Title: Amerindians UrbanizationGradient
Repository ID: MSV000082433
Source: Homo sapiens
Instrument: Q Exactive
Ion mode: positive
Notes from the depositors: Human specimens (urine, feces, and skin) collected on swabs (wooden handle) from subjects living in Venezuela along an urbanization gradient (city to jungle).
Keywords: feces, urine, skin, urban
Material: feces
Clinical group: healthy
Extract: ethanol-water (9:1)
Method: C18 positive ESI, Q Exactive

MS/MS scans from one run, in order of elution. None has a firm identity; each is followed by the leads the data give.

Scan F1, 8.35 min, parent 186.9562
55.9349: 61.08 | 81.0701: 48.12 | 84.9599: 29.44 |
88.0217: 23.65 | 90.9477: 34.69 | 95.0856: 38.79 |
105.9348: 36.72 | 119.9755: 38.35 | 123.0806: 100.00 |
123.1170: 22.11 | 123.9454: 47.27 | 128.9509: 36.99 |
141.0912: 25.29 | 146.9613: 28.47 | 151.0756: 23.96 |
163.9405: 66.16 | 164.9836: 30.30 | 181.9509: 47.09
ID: Likely inorganic or metal-containing ion. (p = 0.80)

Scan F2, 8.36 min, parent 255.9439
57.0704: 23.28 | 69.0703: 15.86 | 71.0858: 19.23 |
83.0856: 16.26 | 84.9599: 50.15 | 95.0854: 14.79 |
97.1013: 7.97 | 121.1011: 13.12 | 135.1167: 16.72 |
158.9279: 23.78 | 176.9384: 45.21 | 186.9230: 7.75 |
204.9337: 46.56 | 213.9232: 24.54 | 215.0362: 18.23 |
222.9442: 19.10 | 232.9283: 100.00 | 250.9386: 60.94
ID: Likely inorganic or metal-containing ion. (p = 0.80)

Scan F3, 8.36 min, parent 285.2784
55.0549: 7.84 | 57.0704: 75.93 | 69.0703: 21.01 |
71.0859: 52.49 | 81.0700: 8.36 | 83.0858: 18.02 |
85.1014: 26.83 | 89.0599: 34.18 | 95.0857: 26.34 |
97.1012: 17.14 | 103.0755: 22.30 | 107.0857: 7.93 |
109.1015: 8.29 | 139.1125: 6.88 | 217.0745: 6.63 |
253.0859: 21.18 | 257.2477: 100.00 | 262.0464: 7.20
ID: A weak lead: FA 16:0 ethyl ester, C18H36O2, [M+H]+. (p = 0.63).
Assigned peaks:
  257.2477 = C16H33O2+
  139.1125 = C9H15O+
  109.1015 = C8H13+
  107.0857 = C8H11+
  103.0755 = C5H11O2+
  97.1012 = C7H13+
  95.0857 = C7H11+
  85.1014 = C6H13+
  83.0858 = C6H11+
  81.0700 = C6H9+
  71.0859 = C5H11+
  69.0703 = C5H9+
  57.0704 = C4H9+
  55.0549 = C4H7+

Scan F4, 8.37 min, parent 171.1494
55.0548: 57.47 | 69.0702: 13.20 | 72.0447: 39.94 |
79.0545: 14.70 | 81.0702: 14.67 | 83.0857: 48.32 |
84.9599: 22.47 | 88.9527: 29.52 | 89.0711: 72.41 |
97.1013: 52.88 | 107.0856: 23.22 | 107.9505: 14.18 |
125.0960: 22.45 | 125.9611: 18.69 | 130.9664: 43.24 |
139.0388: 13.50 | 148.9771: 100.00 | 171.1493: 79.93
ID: Likely formula C9H18N2O ([M+H]+, ion C9H19N2O+). (p = 0.87).
Ranked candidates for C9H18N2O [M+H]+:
  3-Cyclohexyl-1,1-dimethylurea, CN(C)C(=O)NC1CCCCC1 (10%)
  not listed (90%)
Assigned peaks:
  171.1493 = C9H19N2O+ (precursor)
  107.0856 = C8H11+
  97.1013 = C7H13+
  89.0711 = C3H9N2O+
  83.0857 = C6H11+
  81.0702 = C6H9+
  79.0545 = C6H7+
  72.0447 = C3H6NO+
  69.0702 = C5H9+
  55.0548 = C4H7+

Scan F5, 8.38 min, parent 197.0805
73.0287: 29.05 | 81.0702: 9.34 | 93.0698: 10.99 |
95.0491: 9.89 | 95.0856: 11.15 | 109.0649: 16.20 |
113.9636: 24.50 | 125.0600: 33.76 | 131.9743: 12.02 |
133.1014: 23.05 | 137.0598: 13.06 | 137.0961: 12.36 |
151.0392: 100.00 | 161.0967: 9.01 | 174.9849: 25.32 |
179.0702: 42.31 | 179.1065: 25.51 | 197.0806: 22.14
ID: Tentatively beta-Hydroxypropiovanillone, COc1cc(C(=O)CCO)ccc1O (C10H12O4, [M+H]+). (p = 0.59).
Ranked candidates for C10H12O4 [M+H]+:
  beta-Hydroxypropiovanillone, COc1cc(C(=O)CCO)ccc1O (59%)
  2,4'-dihydroxy-3'-methoxypropiophenone, COc1cc(C(=O)C(C)O)ccc1O (3%)
  not listed (38%)
Assigned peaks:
  197.0806 = C10H13O4+ (precursor)
  179.0702 = C10H11O3+
  151.0392 = C8H7O3+
  137.0598 = C8H9O2+
  125.0600 = C7H9O2+
  109.0649 = C7H9O+
  95.0856 = C7H11+
  95.0491 = C6H7O+
  93.0698 = C7H9+
  81.0702 = C6H9+
  73.0287 = C3H5O2+

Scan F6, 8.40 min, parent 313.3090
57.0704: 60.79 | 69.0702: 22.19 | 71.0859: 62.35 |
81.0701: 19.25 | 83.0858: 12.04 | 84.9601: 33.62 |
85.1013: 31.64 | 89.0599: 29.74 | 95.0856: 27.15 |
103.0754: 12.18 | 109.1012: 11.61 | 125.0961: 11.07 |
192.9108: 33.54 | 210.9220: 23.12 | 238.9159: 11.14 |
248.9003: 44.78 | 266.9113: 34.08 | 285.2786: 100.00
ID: Likely formula C20H40O2 ([M+H]+, ion C20H41O2+). This scan alone may not settle the call. (p = 0.84).
Ranked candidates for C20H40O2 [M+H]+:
  ethyl stearate, CCCCCCCCCCCCCCCCCC(=O)OCC (30%)
  not listed (70%)
Assigned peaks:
  285.2786 = C18H37O2+
  109.1012 = C8H13+
  103.0754 = C5H11O2+
  95.0856 = C7H11+
  85.1013 = C6H13+
  83.0858 = C6H11+
  81.0701 = C6H9+
  71.0859 = C5H11+
  69.0702 = C5H9+
  57.0704 = C4H9+

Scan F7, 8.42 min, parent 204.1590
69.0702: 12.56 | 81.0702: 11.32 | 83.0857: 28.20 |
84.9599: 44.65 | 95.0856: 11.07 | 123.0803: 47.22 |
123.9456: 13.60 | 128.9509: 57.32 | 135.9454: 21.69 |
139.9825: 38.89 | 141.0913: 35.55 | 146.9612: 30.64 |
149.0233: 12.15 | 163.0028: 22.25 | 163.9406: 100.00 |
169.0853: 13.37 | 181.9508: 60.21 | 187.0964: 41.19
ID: Ion formula probably C10H22NO3+. Much of the strong signal is not assigned to this ion.

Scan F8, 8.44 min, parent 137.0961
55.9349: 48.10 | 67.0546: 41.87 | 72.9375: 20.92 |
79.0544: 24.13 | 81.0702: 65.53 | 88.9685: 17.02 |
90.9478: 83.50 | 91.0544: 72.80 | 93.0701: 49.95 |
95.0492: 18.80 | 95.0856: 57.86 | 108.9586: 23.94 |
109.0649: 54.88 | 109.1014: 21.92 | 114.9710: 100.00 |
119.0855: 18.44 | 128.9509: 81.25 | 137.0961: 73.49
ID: Composition C9H13O+; not identified further. (p = 1.00).
Assigned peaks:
  137.0961 = C9H13O+ (precursor)
  119.0855 = C9H11+
  109.1014 = C8H13+
  109.0649 = C7H9O+
  95.0856 = C7H11+
  95.0492 = C6H7O+
  93.0701 = C7H9+
  91.0544 = C7H7+
  81.0702 = C6H9+
  79.0544 = C6H7+
  67.0546 = C5H7+

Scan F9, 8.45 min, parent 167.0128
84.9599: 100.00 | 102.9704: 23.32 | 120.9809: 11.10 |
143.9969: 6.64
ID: Likely inorganic or metal-containing ion. (p = 0.80)

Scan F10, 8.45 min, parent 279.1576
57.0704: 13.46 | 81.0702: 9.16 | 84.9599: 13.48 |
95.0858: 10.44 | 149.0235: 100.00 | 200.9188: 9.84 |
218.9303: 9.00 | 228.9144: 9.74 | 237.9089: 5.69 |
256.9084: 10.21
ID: Tentatively Dibutyl phthalate, CCCCOC(=O)c1ccccc1C(=O)OCCCC or a related isomer (C16H22O4, [M+H]+). Likely class: Benzene and substituted derivatives. (p = 0.57).
Ranked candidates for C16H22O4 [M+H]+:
  Dibutyl phthalate, CCCCOC(=O)c1ccccc1C(=O)OCCCC (57%)
  Diisobutyl phthalate, CC(C)COC(=O)c1ccccc1C(=O)OCC(C)C (10%)
  not listed (33%)
Assigned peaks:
  149.0235 = C8H5O3+
  95.0858 = C7H11+
  81.0702 = C6H9+
  57.0704 = C4H9+

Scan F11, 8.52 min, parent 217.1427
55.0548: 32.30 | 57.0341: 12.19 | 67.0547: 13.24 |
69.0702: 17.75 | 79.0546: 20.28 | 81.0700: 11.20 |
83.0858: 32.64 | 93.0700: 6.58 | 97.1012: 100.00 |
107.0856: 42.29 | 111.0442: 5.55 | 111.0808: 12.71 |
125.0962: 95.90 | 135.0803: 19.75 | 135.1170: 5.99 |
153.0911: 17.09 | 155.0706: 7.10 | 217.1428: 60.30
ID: A weak lead: MG 8:0;O, C11H22O5, [M+H-H2O]+. (p = 0.91).
Assigned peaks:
  217.1428 = C11H21O4+ (precursor)
  155.0706 = C8H11O3+
  153.0911 = C9H13O2+
  135.0803 = C9H11O+
  111.0808 = C7H11O+
  111.0442 = C6H7O2+
  107.0856 = C8H11+
  97.1012 = C7H13+
  93.0700 = C7H9+
  83.0858 = C6H11+
  81.0700 = C6H9+
  79.0546 = C6H7+
  69.0702 = C5H9+
  67.0547 = C5H7+
  57.0341 = C3H5O+
  55.0548 = C4H7+

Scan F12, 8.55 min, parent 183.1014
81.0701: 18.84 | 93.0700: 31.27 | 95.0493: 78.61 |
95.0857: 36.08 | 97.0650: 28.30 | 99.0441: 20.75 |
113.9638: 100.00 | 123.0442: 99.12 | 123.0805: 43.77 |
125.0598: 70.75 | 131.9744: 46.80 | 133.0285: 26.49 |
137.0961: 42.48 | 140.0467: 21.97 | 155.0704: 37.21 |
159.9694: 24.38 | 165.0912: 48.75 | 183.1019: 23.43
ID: Likely formula C10H14O3 ([M+H]+, ion C10H15O3+). (p = 0.80).
Assigned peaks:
  183.1019 = C10H15O3+ (precursor)
  165.0912 = C10H13O2+
  155.0704 = C8H11O3+
  140.0467 = C7H8O3+•
  137.0961 = C9H13O+
  125.0598 = C7H9O2+
  123.0442 = C7H7O2+
  99.0441 = C5H7O2+
  97.0650 = C6H9O+
  95.0857 = C7H11+
  95.0493 = C6H7O+
  93.0700 = C7H9+
  81.0701 = C6H9+

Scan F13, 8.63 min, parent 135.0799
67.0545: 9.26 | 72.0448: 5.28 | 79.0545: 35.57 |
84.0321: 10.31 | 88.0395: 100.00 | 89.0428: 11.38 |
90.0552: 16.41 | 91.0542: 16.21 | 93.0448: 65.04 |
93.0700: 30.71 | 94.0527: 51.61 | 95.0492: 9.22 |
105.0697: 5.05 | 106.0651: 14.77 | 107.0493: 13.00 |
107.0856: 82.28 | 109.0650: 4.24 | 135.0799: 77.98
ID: Ion formula probably C9H11O+. This scan alone may not settle the call.

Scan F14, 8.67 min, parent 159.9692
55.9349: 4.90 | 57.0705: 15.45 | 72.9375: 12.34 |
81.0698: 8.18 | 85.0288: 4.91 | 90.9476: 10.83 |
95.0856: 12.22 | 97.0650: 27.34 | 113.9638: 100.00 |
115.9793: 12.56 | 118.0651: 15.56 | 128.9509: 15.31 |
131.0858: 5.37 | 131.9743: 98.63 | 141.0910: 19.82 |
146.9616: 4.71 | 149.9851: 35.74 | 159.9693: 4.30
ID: Likely inorganic or metal-containing ion. (p = 0.80)

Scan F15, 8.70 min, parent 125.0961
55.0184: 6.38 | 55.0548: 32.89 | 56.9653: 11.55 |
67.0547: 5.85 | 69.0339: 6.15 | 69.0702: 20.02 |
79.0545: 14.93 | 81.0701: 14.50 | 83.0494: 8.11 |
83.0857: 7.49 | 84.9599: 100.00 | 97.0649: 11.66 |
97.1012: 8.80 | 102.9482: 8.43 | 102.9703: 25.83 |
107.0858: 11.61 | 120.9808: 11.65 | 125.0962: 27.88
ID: Likely formula C8H12O ([M+H]+, ion C8H13O+). Much of the strong signal is not assigned to this ion.
